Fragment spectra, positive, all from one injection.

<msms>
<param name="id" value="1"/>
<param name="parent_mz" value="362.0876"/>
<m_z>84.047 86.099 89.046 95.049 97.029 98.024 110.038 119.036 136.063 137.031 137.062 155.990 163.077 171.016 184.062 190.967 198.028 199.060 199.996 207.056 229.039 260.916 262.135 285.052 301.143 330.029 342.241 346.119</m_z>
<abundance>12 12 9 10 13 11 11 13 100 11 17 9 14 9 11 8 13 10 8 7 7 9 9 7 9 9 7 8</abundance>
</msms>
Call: Ion formula probably C11H17N5O7P+. RT = 1.7 min.
Structure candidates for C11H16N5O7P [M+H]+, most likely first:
  2'-O-methyladenosine 5'-monophosphate, COC1C(O)C(COP(=O)(O)O)OC1n1cnc2c(N)ncnc21 (0.22)
  COP(=O)(O)OCC1OC(n2cnc3c(N)ncnc32)C(O)C1O (0.16)
  other (0.62)
Peak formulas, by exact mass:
  m/z 97.029 C5H5O2+
  m/z 98.024 C4H4NO2+
  m/z 137.062 C8H9O2+
  m/z 171.016 C4H3N4O4+
  m/z 207.056 C6H12N2O4P+

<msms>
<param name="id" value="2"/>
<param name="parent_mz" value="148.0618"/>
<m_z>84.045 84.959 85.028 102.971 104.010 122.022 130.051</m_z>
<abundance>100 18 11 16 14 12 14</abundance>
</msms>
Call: Ion C5H10NO4+, likely [M+H]+ of C5H9NO4; structure open. This scan alone may not settle the call. RT = 1.7 min.
Structure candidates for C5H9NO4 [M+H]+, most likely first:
  glutamic acid, NC(CCC(=O)O)C(=O)O (0.42)
  other (0.58)
Peak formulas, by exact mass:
  m/z 84.045 C4H6NO+ loss of CH2O2 + H2O
  m/z 130.051 C5H8NO3+ loss of H2O

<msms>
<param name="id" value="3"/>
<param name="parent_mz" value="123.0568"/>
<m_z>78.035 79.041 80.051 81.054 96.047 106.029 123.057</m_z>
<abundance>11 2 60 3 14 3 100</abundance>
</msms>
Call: Ion formula probably C4H12O2P+. May be an in-source fragment. RT = 1.8 min

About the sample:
Organism or sample type: Mus musculus
Acquired on: maXis
Preparation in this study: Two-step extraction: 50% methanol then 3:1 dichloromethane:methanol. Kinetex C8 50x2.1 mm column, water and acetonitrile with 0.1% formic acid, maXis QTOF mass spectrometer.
Health: uninfected control
Material: heart tissue
Study: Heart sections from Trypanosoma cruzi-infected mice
